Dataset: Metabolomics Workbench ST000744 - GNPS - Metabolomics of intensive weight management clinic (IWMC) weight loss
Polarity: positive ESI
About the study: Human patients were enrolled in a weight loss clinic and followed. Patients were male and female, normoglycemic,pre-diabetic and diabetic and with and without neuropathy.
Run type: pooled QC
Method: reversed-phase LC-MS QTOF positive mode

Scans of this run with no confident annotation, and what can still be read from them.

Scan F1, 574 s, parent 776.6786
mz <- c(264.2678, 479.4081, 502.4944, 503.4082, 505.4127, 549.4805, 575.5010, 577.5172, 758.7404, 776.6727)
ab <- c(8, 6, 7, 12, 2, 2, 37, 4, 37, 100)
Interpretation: The ion is C48H90NO6+. Likely class: Glycerolipids.
Peak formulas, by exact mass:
264.2678 C18H34N+
479.4081 C30H55O4+
503.4082 C32H55O4+
575.5010 C37H67O4+
577.5172 C37H69O4+
776.6727 precursor

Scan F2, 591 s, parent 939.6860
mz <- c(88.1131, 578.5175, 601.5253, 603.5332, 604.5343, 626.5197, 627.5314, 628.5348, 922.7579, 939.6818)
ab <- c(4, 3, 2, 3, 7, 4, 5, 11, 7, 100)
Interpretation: Ion formula probably C59H96KO6+.
Peak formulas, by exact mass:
578.5175 C39H71K+•
603.5332 C39H71O4+
604.5343 C41H73K+•
626.5197 C43H71K+•
627.5314 C41H71O4+
628.5348 C43H73K+•
939.6818 precursor

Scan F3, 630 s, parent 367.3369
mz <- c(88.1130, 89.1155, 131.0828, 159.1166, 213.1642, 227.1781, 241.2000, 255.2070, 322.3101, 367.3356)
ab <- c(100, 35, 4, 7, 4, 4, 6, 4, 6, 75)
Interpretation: Low-mass fragments fit 159.1166 C12H15+, 88.1130 C5H14N+.

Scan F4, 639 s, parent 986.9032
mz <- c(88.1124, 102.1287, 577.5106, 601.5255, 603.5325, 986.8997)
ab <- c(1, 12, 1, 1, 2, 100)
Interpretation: Low-mass fragments fit 102.1287 C6H16N+, 88.1124 C5H14N+.

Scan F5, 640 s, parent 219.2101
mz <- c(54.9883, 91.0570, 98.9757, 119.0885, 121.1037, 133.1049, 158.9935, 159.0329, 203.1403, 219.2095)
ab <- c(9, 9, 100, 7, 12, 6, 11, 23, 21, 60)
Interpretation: Ion formula probably C16H27+. This spectrum alone may not be enough to confirm it. Some main peaks are unassigned, so the spectrum may be mixed.

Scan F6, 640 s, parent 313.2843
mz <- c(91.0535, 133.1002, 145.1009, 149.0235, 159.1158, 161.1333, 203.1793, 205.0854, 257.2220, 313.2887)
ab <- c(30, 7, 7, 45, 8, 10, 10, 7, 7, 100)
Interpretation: Losses from the precursor: C4H8 to 257.2220.

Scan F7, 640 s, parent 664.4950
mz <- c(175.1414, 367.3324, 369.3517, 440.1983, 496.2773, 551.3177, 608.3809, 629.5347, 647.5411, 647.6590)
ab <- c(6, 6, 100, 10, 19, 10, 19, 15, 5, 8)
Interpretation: Ion formula probably C39H70NO5S+. A better scan would help confirm this.
Peak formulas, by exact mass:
369.3517 C27H45+

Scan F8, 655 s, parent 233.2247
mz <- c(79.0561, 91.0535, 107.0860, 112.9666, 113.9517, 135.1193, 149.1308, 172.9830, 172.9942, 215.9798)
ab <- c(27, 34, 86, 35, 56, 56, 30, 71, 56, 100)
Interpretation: Unknown.

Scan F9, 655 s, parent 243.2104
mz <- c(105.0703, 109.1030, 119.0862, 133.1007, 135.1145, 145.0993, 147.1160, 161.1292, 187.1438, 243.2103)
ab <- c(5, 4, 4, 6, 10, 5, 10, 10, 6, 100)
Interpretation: Low-mass fragments fit 133.1007 C10H13+, 119.0862 C9H11+, 105.0703 C8H9+.

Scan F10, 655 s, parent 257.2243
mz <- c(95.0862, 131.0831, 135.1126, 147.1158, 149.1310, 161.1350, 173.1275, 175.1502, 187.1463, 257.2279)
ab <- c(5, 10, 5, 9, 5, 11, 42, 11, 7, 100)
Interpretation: Ion formula probably C19H29+. A better scan would help confirm this.

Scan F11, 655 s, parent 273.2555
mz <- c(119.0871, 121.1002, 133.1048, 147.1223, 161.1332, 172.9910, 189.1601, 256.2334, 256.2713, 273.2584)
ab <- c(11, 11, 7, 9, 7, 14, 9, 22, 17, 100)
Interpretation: Unassigned.

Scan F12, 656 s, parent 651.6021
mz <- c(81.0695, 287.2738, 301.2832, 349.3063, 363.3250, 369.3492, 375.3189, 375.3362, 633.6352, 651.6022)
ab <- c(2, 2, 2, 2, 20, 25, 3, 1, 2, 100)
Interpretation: A weak lead: CE 18:1, C45H78O2, [M+H]+.
Peak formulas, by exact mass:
81.0695 C6H9+
287.2738 C21H35+
363.3250 C24H43O2+
369.3492 C27H45+
651.6022 precursor

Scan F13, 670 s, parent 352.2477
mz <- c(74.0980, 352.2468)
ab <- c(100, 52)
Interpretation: The ion is C20H34NO4+. A better scan would help confirm this.

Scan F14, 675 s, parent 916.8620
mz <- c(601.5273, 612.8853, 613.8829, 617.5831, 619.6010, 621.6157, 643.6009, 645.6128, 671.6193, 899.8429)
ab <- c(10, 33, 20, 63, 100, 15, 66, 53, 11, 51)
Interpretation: Ion formula probably C59H114NO5+.
Peak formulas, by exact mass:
617.5831 C41H77O3+
619.6010 C41H79O3+
621.6157 C41H81O3+
643.6009 C43H79O3+
671.6193 C44H81NO3+•
899.8429 C59H111O5+ (loss of NH3)

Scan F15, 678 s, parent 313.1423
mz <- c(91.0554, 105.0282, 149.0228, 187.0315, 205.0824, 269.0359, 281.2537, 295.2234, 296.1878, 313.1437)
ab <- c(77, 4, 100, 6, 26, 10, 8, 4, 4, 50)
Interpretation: Tentatively Benzyl butyl phthalate, CCCCOC(=O)c1ccccc1C(=O)OCc1ccccc1 or a related isomer (C19H20O4, [M+H]+). This spectrum alone may not be enough to confirm it.
Peak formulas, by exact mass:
91.0554 C7H7+
149.0228 C8H5O3+
313.1437 precursor
Structure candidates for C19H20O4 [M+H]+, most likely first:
0.53 Benzyl butyl phthalate, CCCCOC(=O)c1ccccc1C(=O)OCc1ccccc1
0.47 none of these

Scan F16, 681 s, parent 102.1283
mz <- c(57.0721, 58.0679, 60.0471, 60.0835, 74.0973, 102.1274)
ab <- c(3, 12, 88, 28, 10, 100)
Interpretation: Ion C6H16N+, likely [M+H]+ of C6H15N; structure open. Some main peaks are unassigned, so the spectrum may be mixed.

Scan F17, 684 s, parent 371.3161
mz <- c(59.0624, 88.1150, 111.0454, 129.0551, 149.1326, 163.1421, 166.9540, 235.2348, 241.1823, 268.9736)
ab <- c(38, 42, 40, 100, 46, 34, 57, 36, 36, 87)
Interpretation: Ion formula probably C22H43O4+.

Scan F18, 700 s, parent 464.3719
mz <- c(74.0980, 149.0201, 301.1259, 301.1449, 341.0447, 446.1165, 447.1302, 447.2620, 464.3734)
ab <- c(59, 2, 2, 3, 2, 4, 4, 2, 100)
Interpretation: Ion formula probably C28H50NO4+. A better scan would help confirm this.
